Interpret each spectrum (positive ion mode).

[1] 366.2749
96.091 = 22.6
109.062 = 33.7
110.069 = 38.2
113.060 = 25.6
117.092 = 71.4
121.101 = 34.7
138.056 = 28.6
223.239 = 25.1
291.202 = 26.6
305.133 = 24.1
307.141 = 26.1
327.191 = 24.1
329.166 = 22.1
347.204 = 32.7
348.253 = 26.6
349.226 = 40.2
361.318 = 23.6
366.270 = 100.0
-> Ion formula probably C20H36N3O3+. A better scan would help confirm this. RT = 5.1 min

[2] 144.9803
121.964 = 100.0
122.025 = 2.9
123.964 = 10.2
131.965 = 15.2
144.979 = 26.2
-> Ion formula probably C2H7ClO3P+. A better scan would help confirm this. Some main peaks are unassigned, so the spectrum may be mixed. RT = 5.1 min

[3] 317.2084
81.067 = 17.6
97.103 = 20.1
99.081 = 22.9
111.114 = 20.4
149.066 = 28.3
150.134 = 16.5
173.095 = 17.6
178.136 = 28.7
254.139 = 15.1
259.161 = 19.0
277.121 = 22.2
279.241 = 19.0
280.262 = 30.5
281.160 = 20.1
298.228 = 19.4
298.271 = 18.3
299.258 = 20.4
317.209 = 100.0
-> The ion is C20H29O3+. A better scan would help confirm this. Some main peaks are unassigned, so the spectrum may be mixed. RT = 5.1 min

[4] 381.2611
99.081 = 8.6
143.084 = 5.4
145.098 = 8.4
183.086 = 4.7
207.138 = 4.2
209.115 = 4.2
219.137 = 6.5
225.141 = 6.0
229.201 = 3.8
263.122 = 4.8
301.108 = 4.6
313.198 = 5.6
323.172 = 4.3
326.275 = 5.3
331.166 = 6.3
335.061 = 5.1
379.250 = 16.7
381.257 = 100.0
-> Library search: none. No formula scored well. Neutral losses: C5H8 to 313.198. Small ions: 99.081 C6H11O+. RT = 5.1 min

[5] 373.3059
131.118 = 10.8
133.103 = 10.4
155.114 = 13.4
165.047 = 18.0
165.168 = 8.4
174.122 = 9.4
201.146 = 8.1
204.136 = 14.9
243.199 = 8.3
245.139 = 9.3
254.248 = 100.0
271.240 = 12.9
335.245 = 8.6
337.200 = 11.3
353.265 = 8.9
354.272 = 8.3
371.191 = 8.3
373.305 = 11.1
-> C20H41N2O4+; most likely C20H40N2O4 as [M+H]+. No structure assigned. Likely class: Carboxylic acids and derivatives. RT = 5.1 min.
Assigned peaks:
131.118 C6H15N2O+
204.136 C13H18NO+
254.248 C16H32NO+
271.240 C15H31N2O2+
373.305 precursor
Ranked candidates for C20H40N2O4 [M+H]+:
CCCCCCCCCCCCCC(=O)NCCN(CCO)CC(=O)O (44%)
something else (56%)

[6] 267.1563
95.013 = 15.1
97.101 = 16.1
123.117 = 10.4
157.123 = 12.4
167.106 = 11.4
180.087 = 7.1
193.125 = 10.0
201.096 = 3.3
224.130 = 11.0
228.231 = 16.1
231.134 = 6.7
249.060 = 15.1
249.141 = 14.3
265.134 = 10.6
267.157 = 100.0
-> Ion formula probably C15H23O4+. A better scan would help confirm this. RT = 5.2 min

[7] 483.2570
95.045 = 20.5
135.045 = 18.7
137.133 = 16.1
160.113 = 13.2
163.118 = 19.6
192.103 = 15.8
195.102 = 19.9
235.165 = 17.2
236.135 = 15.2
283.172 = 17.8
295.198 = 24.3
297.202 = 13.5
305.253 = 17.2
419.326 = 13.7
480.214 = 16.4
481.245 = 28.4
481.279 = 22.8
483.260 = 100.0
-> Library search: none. No formula scored well. Small ions: 160.113 C11H14N+, 137.133 C10H17+. RT = 5.2 min

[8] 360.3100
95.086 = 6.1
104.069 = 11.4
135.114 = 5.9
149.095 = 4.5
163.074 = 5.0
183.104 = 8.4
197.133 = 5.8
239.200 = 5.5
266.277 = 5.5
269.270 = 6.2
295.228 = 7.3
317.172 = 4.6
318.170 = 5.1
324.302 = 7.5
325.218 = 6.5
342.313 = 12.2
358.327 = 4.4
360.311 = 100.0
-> Ion formula probably C20H42NO4+. A better scan would help confirm this. RT = 5.2 min

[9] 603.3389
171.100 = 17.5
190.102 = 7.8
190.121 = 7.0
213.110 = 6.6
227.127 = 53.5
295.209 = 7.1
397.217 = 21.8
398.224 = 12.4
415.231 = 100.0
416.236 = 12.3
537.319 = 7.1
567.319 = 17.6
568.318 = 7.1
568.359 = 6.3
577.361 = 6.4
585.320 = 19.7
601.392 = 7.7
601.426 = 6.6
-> Ion formula probably C30H51O12+. RT = 5.2 min.
Assigned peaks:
171.100 C9H15O3+
227.127 C12H19O4+
295.209 C14H31O6+
415.231 C21H35O8+
567.319 C30H47O10+ loss of 2 H2O

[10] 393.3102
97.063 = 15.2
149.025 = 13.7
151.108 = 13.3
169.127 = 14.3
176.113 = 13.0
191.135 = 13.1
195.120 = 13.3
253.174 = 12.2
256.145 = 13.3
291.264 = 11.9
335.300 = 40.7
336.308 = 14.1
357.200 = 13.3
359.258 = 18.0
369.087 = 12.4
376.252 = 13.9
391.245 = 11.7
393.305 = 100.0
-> Ion formula probably C21H42N2NaO3+. A better scan would help confirm this. Some main peaks are unassigned, so the spectrum may be mixed. RT = 5.2 min

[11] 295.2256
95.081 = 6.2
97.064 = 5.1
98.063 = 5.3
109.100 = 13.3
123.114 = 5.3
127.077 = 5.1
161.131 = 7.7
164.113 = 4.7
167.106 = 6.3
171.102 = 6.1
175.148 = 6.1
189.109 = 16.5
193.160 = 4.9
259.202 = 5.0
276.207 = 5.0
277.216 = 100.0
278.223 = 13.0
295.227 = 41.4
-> The ion is C18H31O3+. RT = 5.3 min.
Assigned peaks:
97.064 C6H9O+
109.100 C8H13+
167.106 C10H15O2+
171.102 C9H15O3+
175.148 C13H19+
193.160 C13H21O+
277.216 C18H29O2+ loss of H2O
295.227 precursor

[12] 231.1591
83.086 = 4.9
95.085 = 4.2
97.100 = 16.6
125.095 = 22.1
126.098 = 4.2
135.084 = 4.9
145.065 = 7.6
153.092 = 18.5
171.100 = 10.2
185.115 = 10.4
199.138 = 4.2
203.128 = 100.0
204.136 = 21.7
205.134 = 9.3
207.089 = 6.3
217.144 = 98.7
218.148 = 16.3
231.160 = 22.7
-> Tentatively 9-O-ethyl 1-O-methyl nonanedioate, CCOC(=O)CCCCCCCC(=O)OC (C12H22O4, [M+H]+). RT = 5.3 min.
Assigned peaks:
83.086 C6H11+
95.085 C7H11+
97.100 C7H13+
125.095 C8H13O+
203.128 C10H19O4+ loss of C2H4
217.144 C11H21O4+ loss of CH2
231.160 precursor
Ranked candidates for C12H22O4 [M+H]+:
9-O-ethyl 1-O-methyl nonanedioate, CCOC(=O)CCCCCCCC(=O)OC (63%)
something else (37%)

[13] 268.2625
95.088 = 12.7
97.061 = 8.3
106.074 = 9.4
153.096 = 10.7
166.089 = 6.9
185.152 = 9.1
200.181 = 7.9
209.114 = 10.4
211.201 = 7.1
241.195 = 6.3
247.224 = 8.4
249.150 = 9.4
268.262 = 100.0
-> Ion formula probably C17H34NO+. A better scan would help confirm this. RT = 5.3 min

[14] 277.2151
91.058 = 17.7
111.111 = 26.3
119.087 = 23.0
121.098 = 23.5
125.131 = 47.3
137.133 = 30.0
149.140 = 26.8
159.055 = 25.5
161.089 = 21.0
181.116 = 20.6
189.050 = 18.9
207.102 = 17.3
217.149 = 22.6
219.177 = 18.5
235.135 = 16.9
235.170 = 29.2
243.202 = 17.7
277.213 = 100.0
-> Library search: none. No formula scored well. Neutral losses: C3H6 to 235.170. Small ions: 137.133 C10H17+, 125.131 C9H17+. RT = 5.3 min

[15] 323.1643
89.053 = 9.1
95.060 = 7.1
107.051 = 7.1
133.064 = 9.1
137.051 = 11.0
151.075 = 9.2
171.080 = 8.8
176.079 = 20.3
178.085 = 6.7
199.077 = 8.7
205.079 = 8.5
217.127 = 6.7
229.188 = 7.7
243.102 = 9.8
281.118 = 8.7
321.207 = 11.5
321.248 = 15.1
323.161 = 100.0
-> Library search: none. No formula scored well. Neutral losses: C3H6 to 281.118. Small ions: 95.060 C5H7N2+. RT = 5.3 min

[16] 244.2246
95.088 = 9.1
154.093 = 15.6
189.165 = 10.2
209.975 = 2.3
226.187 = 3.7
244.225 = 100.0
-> Ion formula probably C14H30NO2+. A better scan would help confirm this. RT = 5.3 min

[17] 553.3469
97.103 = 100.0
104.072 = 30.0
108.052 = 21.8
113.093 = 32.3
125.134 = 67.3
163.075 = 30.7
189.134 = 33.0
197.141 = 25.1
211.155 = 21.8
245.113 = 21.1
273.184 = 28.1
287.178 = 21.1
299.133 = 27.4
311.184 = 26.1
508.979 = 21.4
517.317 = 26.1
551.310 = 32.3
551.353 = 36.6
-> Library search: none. No formula scored well. RT = 5.4 min

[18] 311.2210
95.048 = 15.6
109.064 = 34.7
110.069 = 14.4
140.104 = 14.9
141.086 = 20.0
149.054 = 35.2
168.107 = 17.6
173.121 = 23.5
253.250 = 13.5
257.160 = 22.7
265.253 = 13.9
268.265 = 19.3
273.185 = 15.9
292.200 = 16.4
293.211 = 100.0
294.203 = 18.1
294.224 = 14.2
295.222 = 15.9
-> C18H31O4+; most likely C18H30O4 as [M+H]+. No structure assigned. Some main peaks are unassigned, so the spectrum may be mixed. RT = 5.4 min

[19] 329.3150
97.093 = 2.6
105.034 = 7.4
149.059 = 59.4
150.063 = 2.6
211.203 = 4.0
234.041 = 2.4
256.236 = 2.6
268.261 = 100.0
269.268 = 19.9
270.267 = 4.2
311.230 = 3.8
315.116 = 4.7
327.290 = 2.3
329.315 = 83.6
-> C19H41N2O2+; most likely C19H40N2O2 as [M+H]+. No structure assigned. A better scan would help confirm this. RT = 5.4 min.
Assigned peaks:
268.261 C17H34NO+ loss of C2H7NO
329.315 precursor
Ranked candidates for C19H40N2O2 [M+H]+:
N,N-dimethyl-3-(tetradecanoylamino)propan-1-amine oxide, CCCCCCCCCCCCCC(=O)NCCC[N+](C)(C)[O-] (42%)
something else (58%)

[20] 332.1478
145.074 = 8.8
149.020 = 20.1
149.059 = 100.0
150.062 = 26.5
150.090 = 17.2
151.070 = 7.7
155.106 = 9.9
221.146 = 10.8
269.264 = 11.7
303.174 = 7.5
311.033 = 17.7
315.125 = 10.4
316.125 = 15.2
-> Ion formula probably C18H22NO5+. RT = 5.5 min.
Assigned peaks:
149.059 C9H9O2+
150.090 C9H12NO+
155.106 C9H15O2+

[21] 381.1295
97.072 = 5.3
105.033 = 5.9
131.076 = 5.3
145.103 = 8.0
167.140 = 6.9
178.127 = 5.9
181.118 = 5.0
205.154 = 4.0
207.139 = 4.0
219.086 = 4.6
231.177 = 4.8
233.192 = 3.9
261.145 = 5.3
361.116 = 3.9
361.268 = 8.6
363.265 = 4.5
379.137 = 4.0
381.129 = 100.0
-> Ion formula probably C20H22NaO6+. A better scan would help confirm this. RT = 5.5 min

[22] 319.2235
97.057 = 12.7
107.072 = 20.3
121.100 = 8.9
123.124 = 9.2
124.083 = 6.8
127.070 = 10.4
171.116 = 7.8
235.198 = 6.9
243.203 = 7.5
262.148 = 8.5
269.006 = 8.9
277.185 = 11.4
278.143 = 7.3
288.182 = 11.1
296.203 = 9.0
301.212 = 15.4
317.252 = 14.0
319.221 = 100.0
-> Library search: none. No formula scored well. Neutral losses: H2O to 301.212, CH5N to 288.182. RT = 5.6 min

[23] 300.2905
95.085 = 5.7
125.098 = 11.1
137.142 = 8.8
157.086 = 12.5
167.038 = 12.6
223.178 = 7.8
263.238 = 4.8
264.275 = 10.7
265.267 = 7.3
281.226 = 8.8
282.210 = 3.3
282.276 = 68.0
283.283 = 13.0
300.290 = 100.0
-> C18H38NO2+; most likely C18H37NO2 as [M+H]+. No structure assigned. RT = 5.6 min

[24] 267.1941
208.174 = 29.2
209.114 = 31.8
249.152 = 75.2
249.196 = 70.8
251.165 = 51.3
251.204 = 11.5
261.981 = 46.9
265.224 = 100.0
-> Ion formula probably C16H27O3+. A better scan would help confirm this. RT = 5.6 min

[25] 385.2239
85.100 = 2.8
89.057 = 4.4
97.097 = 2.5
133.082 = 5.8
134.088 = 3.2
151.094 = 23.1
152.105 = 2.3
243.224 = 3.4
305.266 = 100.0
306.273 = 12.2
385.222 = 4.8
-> Tentatively 2-[2-(2-undecoxyethoxy)ethoxy]ethyl hydrogen sulfate, CCCCCCCCCCCOCCOCCOCCOS(=O)(=O)O or a related isomer (C17H36O7S, [M+H]+). A better scan would help confirm this. RT = 5.6 min.
Assigned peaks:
305.266 C17H37O4+ loss of SO3
385.222 precursor
Ranked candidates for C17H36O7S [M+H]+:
2-[2-(2-undecoxyethoxy)ethoxy]ethyl hydrogen sulfate, CCCCCCCCCCCOCCOCCOCCOS(=O)(=O)O (55%)
something else (45%)

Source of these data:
Sample origin: Homo sapiens
MS platform: maXis
Preparation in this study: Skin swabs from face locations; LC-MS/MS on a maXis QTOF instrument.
This injection: treatment: Colgate facial cleanser; material: facial skin swab; time: day 1, 24 hours after first use
Dataset: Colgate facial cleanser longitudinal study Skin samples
Keywords: Facial cleanser, skin, temporal
Repository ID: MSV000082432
